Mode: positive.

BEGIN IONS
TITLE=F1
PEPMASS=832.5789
184.0727 100
649.5107 15
146.9824 13
773.5101 9 C43H75NaO8P+
650.5020 6
560.3010 6
542.2817 4
341.3010 3
628.5410 3
774.5049 3
END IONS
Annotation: Tentative composition C46H84NNaO8P+. Likely class: Glycerophospholipids. Confidence 0.61. RT = 8.1 min

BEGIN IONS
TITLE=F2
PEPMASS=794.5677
184.0731 100 C5H15NO4P+
504.3110 21 C25H47NO7P+
201.1612 16
522.3304 14
126.0187 10 C5H4NO3+
522.2974 9 C28H45NO6P+
185.0717 9
520.3202 9 C29H47NO5P+
146.9796 9
538.3300 8 C29H49NO6P+
END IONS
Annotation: Ion C45H81NO8P+, likely [M+H]+ of C45H80NO8P; structure open. Likely class: Glycerophospholipids. Confidence 0.76. RT = 7.9 min

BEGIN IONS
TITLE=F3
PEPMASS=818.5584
544.3054 100
184.0717 64
148.0010 54 C5H3NNaO3+
545.3113 43
544.2221 23
526.3021 21
562.3200 21
522.3206 13
204.0302 12 C10H6NO4+
504.3137 12
END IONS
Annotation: Ion C45H82NNaO8P+, likely [M+Na]+ of C45H82NO8P; structure open. Likely class: Glycerophospholipids. A better scan would help confirm this. Confidence 0.74. RT = 8.2 min

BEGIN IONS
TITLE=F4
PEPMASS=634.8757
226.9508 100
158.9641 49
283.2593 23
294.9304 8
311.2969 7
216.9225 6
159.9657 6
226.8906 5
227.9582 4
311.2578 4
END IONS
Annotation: Reads as inorganic or metal-containing ion. Confidence 0.80. RT = 10.1 min

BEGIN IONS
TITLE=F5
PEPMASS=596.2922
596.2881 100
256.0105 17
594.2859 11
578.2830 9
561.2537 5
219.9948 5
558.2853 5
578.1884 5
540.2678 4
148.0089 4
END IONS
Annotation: Neutral losses: H2O to 578.2830, H2O + NH3 to 561.2537. RT = 5.0 min

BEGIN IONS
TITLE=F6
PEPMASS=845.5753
544.3044 100 C27H47NO8P+
842.5397 55
841.5490 43
148.0042 37
545.3156 34 C30H46N2O5P+
585.2999 34
586.3023 28
526.2913 20 C27H45NO7P+
584.2906 20
843.5302 16
END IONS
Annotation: Tentative composition C48H82N2O8P+. Another ion of the same compound would help confirm this. Confidence 0.60. RT = 8.9 min

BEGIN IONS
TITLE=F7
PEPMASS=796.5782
522.3228 100 C25H49NO8P+
504.3091 83 C25H47NO7P+
201.1635 56 C15H21+
126.0209 54
184.0727 40 C5H15NO4P+
215.1818 40
523.3271 38
505.3107 38
236.0565 37 C11H10NO5+
283.2421 30 C21H31+
END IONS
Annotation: Ion C45H83NO8P+, likely [M+H]+ of C45H82NO8P; structure open. Likely class: Glycerophospholipids. A better scan would help confirm this. Confidence 0.91. RT = 8.6 min

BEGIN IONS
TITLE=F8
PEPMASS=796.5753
184.0717 100 C5H15NO4P+
504.3149 38
522.3239 20
126.0219 19
523.3209 15
522.2626 15
185.0786 13
201.1581 12
264.0748 12
215.1730 11
END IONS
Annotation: Tentative composition C45H83NO8P+. RT = 8.1 min

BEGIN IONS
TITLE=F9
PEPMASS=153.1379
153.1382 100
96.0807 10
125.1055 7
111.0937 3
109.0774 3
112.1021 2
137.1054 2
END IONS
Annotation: Ion formula C9H17N2+; adduct and structure open. A better scan would help confirm this. RT = 9.1 min

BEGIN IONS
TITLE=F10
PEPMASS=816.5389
184.0724 100 C5H15NO4P+
544.3099 33
148.0033 11
526.3036 11
545.3203 11 C28H50O8P+
185.0691 9
522.3328 8 C29H49NO5P+
647.5214 7
542.2526 7
543.3016 7
END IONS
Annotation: Tentative composition C43H79NO11P+. Confidence 0.56. RT = 7.8 min

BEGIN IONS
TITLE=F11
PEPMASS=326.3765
326.3757 100 precursor
186.2203 27 C12H28N+
187.2252 4
171.0092 4
186.1692 3
184.2112 3
215.8910 2
153.0668 2
115.0610 2
184.1854 2
END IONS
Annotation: [M]+ of C22H48N; a weak lead is Didecyl-dimethylammonium, CCCCCCCCCC[N+](C)(C)CCCCCCCCCC or something close to it. Likely class: Organonitrogen compounds. Confidence 0.62. RT = 6.6 min.
Candidates for C22H48N [M]+, with the chance of each: Didecyl-dimethylammonium, CCCCCCCCCC[N+](C)(C)CCCCCCCCCC: 0.62 | not listed: 0.38

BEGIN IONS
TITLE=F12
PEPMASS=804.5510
184.0726 100 C5H15NO4P+
146.9810 23
621.4828 14
148.0027 14
544.3026 13 C27H47NO8P+
804.5409 7
185.0665 7
545.3248 5 C28H50O8P+
746.4911 5
601.5106 5
END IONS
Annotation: Ion C46H79NO8P+, likely [M+H]+ of C46H78NO8P; structure open. Likely class: Glycerophospholipids. Confidence 0.84. RT = 8.0 min

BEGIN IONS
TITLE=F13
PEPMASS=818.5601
544.3043 100
148.0038 33
545.3110 31
526.2935 18
818.5566 11 precursor
800.5500 8 C45H80NNaO7P+
562.3152 8
546.3072 6
184.0702 5
527.2936 4
END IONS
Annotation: Tentative composition C45H82NNaO8P+. RT = 8.6 min

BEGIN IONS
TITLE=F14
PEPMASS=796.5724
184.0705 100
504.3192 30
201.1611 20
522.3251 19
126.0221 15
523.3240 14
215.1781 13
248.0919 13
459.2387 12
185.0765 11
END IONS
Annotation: Tentative composition C45H81NO8P+. The selected precursor is its M+2 isotope peak. RT = 8.1 min

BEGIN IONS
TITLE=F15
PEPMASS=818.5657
184.0738 100
544.3054 86 C27H47NO8P+
148.0026 63
545.3082 28
504.3145 26
126.0245 25
542.2946 18
522.3373 17
520.2958 16
560.3110 14 C31H47NO6P+
END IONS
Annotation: Tentative composition C47H81NO8P+. Confidence 0.76. RT = 7.9 min

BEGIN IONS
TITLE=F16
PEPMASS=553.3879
313.1781 100 C15H30NaO3S+
550.6320 23
553.3820 19
314.1828 14
551.6355 12
315.1735 10
551.4398 7
158.9578 5
551.5724 5
227.0781 4
END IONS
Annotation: Tentative composition C30H58NaO5S+. Confidence 0.50. RT = 8.9 min.
Candidates for C30H58O5S [M+Na]+, with the chance of each: Didodecyl 3,3'-sulphinylbispropionate, CCCCCCCCCCCCOC(=O)CC[S+]([O-])CCC(=O)OCCCCCCCCCCCC: 0.25 | not listed: 0.75

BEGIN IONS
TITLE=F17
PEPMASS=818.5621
544.3011 100
148.0036 52
545.3148 35
184.0730 27
526.2977 23
562.3157 13
527.2982 11
546.3124 11 C25H50NNaO8P+
204.0282 10
216.9218 9
END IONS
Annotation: Tentative composition C45H82NNaO8P+. RT = 8.5 min

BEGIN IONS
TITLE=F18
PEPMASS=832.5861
184.0712 100
649.5122 51
146.9809 50 C2H5NaO4P+
773.5052 24 C43H75NaO8P+
832.5841 23 precursor
560.3016 19
650.5130 18
495.2943 10
544.3066 9 C27H47NO8P+
773.4417 9
END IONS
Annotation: Tentative composition C46H84NNaO8P+. Likely class: Glycerophospholipids. Confidence 0.61. RT = 8.3 min

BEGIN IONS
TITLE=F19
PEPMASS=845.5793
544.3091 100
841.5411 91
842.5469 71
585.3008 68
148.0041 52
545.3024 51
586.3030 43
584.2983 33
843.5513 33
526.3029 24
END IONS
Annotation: Tentative composition C48H82N2O8P+. Another ion of the same compound would help confirm this. RT = 8.7 min

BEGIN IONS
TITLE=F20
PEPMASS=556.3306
248.0933 100
255.2096 20 C19H27+
126.0222 18 C2H8NO3S+
502.2995 17 C29H44NO4S+
249.0981 17
253.1922 15 C19H25+
95.0849 15 C7H11+
281.2279 14
377.2858 13
250.0943 13
END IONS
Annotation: Ion formula C29H50NO7S+; adduct and structure open. Likely class: Steroids and steroid derivatives. A better scan would help confirm this. Confidence 0.98. RT = 4.8 min

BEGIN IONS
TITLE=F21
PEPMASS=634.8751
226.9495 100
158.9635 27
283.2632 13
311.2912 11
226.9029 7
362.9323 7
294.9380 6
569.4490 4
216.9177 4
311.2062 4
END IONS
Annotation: Reads as inorganic or metal-containing ion. Confidence 0.80. RT = 10.1 min

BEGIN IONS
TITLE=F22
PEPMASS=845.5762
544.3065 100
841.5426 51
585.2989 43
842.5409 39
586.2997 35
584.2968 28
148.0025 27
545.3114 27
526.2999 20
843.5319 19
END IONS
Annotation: Tentative composition C48H82N2O8P+. Another ion of the same compound would help confirm this. RT = 8.9 min

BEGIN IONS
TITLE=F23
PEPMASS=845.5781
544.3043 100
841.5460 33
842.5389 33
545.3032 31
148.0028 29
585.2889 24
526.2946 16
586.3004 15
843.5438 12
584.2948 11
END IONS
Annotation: Tentative composition C46H83N2NaO8P+. Another ion of the same compound would help confirm this. Confidence 0.86. RT = 9.3 min

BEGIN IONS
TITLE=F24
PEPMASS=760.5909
184.0719 100 C5H15NO4P+
226.9507 14
216.9231 13
185.0752 7
158.9659 6
760.5892 4 precursor
184.0106 3
352.9100 3
218.8914 3
200.9474 3
END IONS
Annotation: Ion C42H83NO8P+, likely [M+H]+ of C42H82NO8P; structure open. Likely class: Glycerophospholipids. A better scan would help confirm this. Confidence 0.82. RT = 9.3 min

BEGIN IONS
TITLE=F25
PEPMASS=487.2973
319.1106 100 C17H20O4P+
375.1728 99 C21H28O4P+
263.0457 79 C13H12O4P+
320.1074 26
376.1705 23
431.2323 17 C25H36O4P+
319.0525 15
337.1214 9
140.1091 7
167.1111 6
END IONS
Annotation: Tentatively CC(C)(C)c1cc2c(c(C(C)(C)C)c1)OP(=O)(O)Oc1c(cc(C(C)(C)C)cc1C(C)(C)C)C2 (C29H43O4P, [M+H]+). Confidence 0.57. RT = 7.1 min.
Candidates for C29H43O4P [M+H]+, with the chance of each: CC(C)(C)c1cc2c(c(C(C)(C)C)c1)OP(=O)(O)Oc1c(cc(C(C)(C)C)cc1C(C)(C)C)C2: 0.57 | not listed: 0.43

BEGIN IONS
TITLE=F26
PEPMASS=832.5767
184.0714 100
146.9799 16
649.5172 16
773.5107 10 C43H75NaO8P+
148.0005 7 C5H3NNaO3+
185.0723 6
226.9499 5
774.5223 5
560.3029 4
650.5192 4
END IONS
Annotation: Tentative composition C46H84NNaO8P+. Likely class: Glycerophospholipids. Confidence 0.61. RT = 8.1 min

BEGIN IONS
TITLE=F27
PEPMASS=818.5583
544.3037 100
184.0727 62
148.0011 33 C5H3NNaO3+
545.3057 27
526.2906 15
649.5367 9
527.3010 9
818.5593 9 precursor
173.9789 8
504.3091 8
END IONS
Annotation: Tentative composition C45H82NNaO8P+. RT = 8.4 min

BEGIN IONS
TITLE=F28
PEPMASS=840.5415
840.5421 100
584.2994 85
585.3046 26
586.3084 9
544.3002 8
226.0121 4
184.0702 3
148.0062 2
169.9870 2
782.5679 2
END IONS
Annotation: Tentative composition C47H80NNaO8P+. Another ion of the same compound would help confirm this. Some main peaks are unassigned, so the spectrum may be mixed. RT = 8.6 min

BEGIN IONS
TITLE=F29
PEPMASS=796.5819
184.0714 100 C5H15NO4P+
504.3174 25
126.0226 24
236.0609 20
201.1650 16 C15H21+
522.3269 13
502.2957 12 C25H45NO7P+
522.2964 11
146.9823 11
505.3182 10
END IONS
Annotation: Tentative composition C45H83NO8P+. RT = 8.2 min

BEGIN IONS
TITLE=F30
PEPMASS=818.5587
544.3050 100 C27H47NO8P+
148.0032 35
545.3071 28
526.2926 13 C27H45NO7P+
562.3151 8
546.3036 8
818.5554 7
800.5535 6 C47H79NO7P+
649.5492 6
544.1835 6
END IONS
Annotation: Ion C47H81NO8P+, likely [M+H-H2O]+ of C47H82NO9P; structure open. A better scan would help confirm this. Confidence 0.71. RT = 9.2 min

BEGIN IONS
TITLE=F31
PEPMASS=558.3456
250.1092 100
504.3154 71 C29H46NO4S+
255.2085 67 C19H27+
126.0212 64 C2H8NO3S+
379.2987 54
213.1632 50 C16H21+
253.1933 39 C19H25+
241.1941 35 C18H25+
505.3174 26
159.1166 21 C12H15+
END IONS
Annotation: [M+H]+ of C29H51NO7S; a weak lead is CC(CCCC(C)C1CCC2C3C(O)CC4CC(O)CCC4(C)C3CC(O)C12C)C(=O)NCCS(=O)(=O)O or something close to it. Likely class: Steroids and steroid derivatives. Confidence 0.51. RT = 4.9 min.
Candidates for C29H51NO7S [M+H]+, with the chance of each: CC(CCCC(C)C1CCC2C3C(O)CC4CC(O)CCC4(C)C3CC(O)C12C)C(=O)NCCS(=O)(=O)O: 0.27 | CC(CCCC(C)C1C(O)CC2C3C(O)CC4CC(O)CCC4(C)C3CCC21C)C(=O)NCCS(=O)(=O)O (in silico): 0.06 | CC(CCCC(C)C1CCC2C3C(O)CC4CC(O)CC(O)C4(C)C3CCC12C)C(=O)NCCS(=O)(=O)O: 0.05 | not listed: 0.62

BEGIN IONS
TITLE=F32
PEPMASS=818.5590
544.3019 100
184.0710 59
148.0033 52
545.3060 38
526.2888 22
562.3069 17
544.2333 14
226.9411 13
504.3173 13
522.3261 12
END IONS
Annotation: Tentative composition C45H82NNaO8P+. RT = 8.4 min

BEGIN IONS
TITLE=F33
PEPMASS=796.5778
522.3243 100
504.3116 56 C25H47NO7P+
126.0191 36 C5H4NO3+
184.0746 36
236.0617 30
505.3157 27
201.1628 24 C15H21+
523.3230 24
283.2431 23 C21H31+
215.1786 22 C16H23+
END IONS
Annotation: Ion formula C45H83NO8P+; adduct and structure open. Likely class: Glycerophospholipids. A better scan would help confirm this. Confidence 0.97. RT = 8.6 min

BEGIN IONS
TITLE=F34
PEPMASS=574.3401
377.2861 100
211.1496 84
253.1951 76 C19H25+
502.2966 73 C29H44NO4S+
209.1328 62 C16H17+
251.1787 55 C19H23+
520.3075 50 C29H46NO5S+
145.0985 38
269.1897 36 C19H25O+
225.1618 35 C17H21+
END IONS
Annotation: Likely CC(CCC(O)C(C)C(=O)NCCS(=O)(=O)O)C1CCC2C3C(O)CC4CC(O)CCC4(C)C3CC(O)C12C or a close isomer (C29H51NO8S, [M+H]+). Likely class: Steroids and steroid derivatives. Confidence 0.80. RT = 4.5 min

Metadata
Source given for the study: animalia
Acquired on: maXis
Preparation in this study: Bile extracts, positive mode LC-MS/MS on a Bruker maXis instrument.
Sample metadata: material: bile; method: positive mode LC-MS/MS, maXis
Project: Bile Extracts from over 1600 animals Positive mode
Keywords: Bile Acids, Animals, Bile Salts
Accession: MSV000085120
